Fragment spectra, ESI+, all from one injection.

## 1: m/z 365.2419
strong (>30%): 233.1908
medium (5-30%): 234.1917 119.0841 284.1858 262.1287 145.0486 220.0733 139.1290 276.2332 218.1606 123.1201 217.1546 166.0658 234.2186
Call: Tentative formulas, best first: C20H33N2O4+ (74% of fragment height). It comes off at 319 s.

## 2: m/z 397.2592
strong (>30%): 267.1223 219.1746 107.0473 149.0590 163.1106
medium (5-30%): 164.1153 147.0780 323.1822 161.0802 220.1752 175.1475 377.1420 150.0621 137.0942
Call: [M+H]+ of C22H36O6; best candidate, uncertain: CC(C)(C)c1cc(CCC(=O)OCC(CO)(CO)CO)cc(C(C)(C)C)c1O. Estimated probability 0.68. It comes off at 351 s.
Annotated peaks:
- 323.1822 = C18H27O5+
- 267.1223 = C14H19O5+
- 219.1746 = C15H23O+
- 175.1475 = C13H19+
- 163.1106 = C11H15O+
- 161.0802 = C7H13O4+
- 149.0590 = C9H9O2+
Structure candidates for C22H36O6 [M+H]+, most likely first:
- CC(C)(C)c1cc(CCC(=O)OCC(CO)(CO)CO)cc(C(C)(C)C)c1O: 0.68
- not listed: 0.32

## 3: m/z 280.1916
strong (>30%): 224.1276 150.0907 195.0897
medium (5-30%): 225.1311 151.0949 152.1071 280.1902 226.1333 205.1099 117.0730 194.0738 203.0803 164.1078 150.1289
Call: Likely formula C16H25NO3 ([M+H]+, ion C16H26NO3+). Estimated probability 0.79. It comes off at 407 s.
Annotated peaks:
- 280.1902 = C16H26NO3+ (precursor)
- 224.1276 = C12H18NO3+
- 164.1078 = C10H14NO+
- 152.1071 = C9H14NO+
- 150.0907 = C9H12NO+

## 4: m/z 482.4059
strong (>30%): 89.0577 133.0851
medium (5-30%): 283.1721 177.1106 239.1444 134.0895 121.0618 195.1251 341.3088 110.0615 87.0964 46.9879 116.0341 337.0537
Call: Ion formula probably C25H56NO7+. This spectrum alone may not be enough to confirm it. Some main peaks are unassigned, so the spectrum may be mixed. It comes off at 476 s.

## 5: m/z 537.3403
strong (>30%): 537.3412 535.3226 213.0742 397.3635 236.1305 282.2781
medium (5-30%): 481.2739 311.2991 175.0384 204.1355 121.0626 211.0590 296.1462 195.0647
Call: Mass differences fit C4H8 to 481.2739. It comes off at 551 s.

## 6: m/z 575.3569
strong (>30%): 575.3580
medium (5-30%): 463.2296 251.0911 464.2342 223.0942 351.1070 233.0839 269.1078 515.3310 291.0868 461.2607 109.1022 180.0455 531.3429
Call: Mass differences fit C2H4O2 to 515.3310. Low-mass fragments fit 109.1022 C8H13+. It comes off at 557 s.

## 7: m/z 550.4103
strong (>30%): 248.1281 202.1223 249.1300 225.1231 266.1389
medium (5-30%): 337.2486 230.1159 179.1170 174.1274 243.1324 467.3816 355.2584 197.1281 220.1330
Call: Low-mass fragments fit 174.1274 C12H16N+. It comes off at 593 s.

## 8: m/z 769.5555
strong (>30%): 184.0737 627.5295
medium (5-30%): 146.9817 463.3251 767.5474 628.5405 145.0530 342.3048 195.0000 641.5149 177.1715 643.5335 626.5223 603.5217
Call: Ion formula probably C43H79NO8P+. The selected precursor is its M+1 isotope peak. Estimated probability 0.62. It comes off at 653 s.

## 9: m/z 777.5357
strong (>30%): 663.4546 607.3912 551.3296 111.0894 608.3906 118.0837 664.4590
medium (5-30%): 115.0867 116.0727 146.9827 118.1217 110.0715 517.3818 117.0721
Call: Low-mass fragments fit 118.1217 C6H16NO+, 115.0867 C5H11N2O+. It comes off at 780 s.

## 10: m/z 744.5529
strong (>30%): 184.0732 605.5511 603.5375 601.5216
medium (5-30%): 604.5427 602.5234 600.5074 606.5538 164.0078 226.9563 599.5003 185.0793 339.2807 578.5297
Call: Ion formula probably C41H79NO8P+. Likely class: Glycerophospholipids. Estimated probability 0.75. It comes off at 791 s.
Annotated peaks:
- 605.5511 = C39H73O4+
- 604.5427 = C35H75NO4P+
- 603.5375 = C39H71O4+
- 602.5234 = C35H73NO4P+
- 601.5216 = C39H69O4+
- 600.5074 = C35H71NO4P+
- 599.5003 = C39H67O4+

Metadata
Source given for the study: Homo sapiens
Acquired on: maXis
Study design: Cultured microbial communities from cystic fibrosis sputum were grown in tubes and sectioned along an oxygen gradient. Tubes were treated with antibiotics (tobramycin) or left untreated, and sections were profiled by LC-MS.
Preparation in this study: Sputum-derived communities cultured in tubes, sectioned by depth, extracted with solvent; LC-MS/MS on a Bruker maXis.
Treatment: untreated
Material: sputum culture section
Dataset: 3D WinCF Tubes
Keywords: cystic fibrosis
Accession: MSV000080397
